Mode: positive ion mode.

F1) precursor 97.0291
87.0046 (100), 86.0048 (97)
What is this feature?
Best ion formula, uncertain: C5H5O2+. This scan alone may not settle the call. tR 234 s.

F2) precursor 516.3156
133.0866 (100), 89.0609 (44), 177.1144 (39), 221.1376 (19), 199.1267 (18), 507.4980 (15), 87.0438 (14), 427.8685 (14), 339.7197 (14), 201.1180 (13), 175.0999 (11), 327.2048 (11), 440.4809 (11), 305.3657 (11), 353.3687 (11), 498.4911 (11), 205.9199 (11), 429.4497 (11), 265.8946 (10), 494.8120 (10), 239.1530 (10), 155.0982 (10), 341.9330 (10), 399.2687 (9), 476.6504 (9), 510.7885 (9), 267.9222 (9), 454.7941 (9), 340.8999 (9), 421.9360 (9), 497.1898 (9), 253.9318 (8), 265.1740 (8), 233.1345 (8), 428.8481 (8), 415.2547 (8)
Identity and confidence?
No formula scored well. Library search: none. tR 210 s.

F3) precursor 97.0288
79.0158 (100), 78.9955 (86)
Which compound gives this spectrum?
Best ion formula, uncertain: C5H5O2+. This scan alone may not settle the call. tR 233 s.

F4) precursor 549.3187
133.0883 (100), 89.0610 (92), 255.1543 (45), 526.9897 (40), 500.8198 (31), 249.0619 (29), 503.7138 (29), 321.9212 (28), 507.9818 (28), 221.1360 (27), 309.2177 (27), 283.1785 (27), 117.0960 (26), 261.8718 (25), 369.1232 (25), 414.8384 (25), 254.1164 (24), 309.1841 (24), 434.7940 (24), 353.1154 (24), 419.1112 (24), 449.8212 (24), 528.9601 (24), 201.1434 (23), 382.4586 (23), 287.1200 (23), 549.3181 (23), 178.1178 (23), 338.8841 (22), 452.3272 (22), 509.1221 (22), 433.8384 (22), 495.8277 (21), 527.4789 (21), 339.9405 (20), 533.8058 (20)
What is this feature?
Best ion formula, uncertain: C23H49O14+. This scan alone may not settle the call. Much of the strong signal is not assigned to this ion. tR 213 s.

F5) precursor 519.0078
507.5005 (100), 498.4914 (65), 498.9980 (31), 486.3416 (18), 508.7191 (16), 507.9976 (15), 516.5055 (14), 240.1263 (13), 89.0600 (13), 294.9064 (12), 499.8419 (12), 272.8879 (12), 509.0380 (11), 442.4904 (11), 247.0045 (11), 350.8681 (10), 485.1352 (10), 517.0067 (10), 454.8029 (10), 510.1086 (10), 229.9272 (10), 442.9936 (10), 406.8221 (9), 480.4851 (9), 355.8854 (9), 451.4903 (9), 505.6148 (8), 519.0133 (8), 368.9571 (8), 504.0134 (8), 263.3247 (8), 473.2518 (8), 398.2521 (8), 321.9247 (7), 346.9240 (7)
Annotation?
Precursor loses HF to 498.9980. No formula scored well. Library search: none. tR 235 s.

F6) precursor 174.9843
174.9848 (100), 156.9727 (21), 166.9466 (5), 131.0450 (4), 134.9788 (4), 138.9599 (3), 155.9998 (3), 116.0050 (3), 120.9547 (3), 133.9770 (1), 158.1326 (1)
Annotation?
Reads as inorganic or metal-containing ion. This scan alone may not settle the call. Estimated probability 0.73. tR 215 s.

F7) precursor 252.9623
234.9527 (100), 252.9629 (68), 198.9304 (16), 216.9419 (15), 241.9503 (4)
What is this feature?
Reads as inorganic or metal-containing ion. Estimated probability 0.80. tR 221 s.

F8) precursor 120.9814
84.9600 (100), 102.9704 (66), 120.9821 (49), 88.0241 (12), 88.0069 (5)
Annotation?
Reads as inorganic or metal-containing ion. This scan alone may not settle the call. Estimated probability 0.72. tR 210 s.

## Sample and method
Organism: Homo sapiens
Mass spectrometer: maXis
Run details: material: facial skin swab; clinical group: healthy; method: C18 reverse phase, ESI positive, maXis; extract: ethanol-water 1:1
Study: Shiseido skin samples
Repository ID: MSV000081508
